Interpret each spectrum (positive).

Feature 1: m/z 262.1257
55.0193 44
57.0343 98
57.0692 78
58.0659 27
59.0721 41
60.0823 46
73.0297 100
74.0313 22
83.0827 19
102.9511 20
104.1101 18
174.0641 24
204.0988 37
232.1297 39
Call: Formula candidates: C11H20NO6+, score 0.24. By mass alone: 73.0297 C3H5O2+, 60.0823 C3H10N+, 58.0659 C3H8N+, 57.0692 C4H9+, 57.0343 C3H5O+, 55.0193 C3H3O+. RT 6.2 min.

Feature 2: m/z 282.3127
55.0541 13 C4H7+
56.0548 18
57.0707 33 C4H9+
58.0633 100 C3H8N+
71.0821 6
73.0841 6
90.0601 26
121.1018 5
154.8424 6
188.1387 7
206.0113 9
282.3099 7
Call: Composition C19H40N+; not identified further. This scan alone may not settle the call. Estimated probability 0.92. RT 6.7 min.

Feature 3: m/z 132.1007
56.0474 9 C3H6N+ loss of C3H8O2
58.0659 100 C3H8N+ loss of C3H6O2
59.0779 4
60.0781 23
65.0421 10
73.0325 18
79.0529 13 C6H7+ loss of 2 H2O + NH3
103.0537 20
117.0601 8
Call: Composition C6H14NO2+; not identified further. This scan alone may not settle the call. Estimated probability 0.98. RT 7.0 min.
Candidates, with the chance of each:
(3-hydroxy-2-oxopropyl)-trimethylazanium, C[N+](C)(C)CC(=O)CO as [M]+ 0.04
Alanine betaine, CC(C(=O)[O-])[N+](C)(C)C as [M]+ 0.04
(2-methoxy-2-oxoethyl)-trimethylazanium, COC(=O)C[N+](C)(C)C as [M]+ 0.03
not listed 0.89

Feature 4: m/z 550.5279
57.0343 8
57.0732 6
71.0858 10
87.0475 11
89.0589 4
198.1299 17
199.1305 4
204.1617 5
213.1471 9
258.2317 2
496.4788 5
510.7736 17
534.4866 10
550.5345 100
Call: By mass alone: 89.0589 C4H9O2+, 71.0858 C5H11+, 57.0343 C3H5O+. Often a marker: 89.0589 (polyethylene glycol unit); isomers are possible. RT 7.3 min.

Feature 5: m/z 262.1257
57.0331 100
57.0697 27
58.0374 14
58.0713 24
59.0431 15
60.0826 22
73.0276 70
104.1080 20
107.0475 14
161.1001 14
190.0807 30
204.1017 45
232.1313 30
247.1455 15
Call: By mass alone: 104.1080 C5H14NO+, 73.0276 C3H5O2+, 57.0697 C4H9+, 57.0331 C3H5O+. Often a marker: 104.1080 (choline); isomers are possible. RT 7.5 min.

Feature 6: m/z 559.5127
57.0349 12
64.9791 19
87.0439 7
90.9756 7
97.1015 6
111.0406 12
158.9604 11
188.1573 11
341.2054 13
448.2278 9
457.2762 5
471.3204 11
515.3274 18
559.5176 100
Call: By mass alone: 97.1015 C7H13+, 87.0439 C4H7O2+, 57.0349 C3H5O+. RT 7.9 min.

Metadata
Organisms in the study include: Scopulariopsis sp, Beauveria sp.
Acquired on: 6545 Quadrupole Time-of-Flight
Extract: ethyl acetate
Strain: CMB-F318
Material: fungal culture extract
Title: FISH LIBRARY Lipodepsipeptides
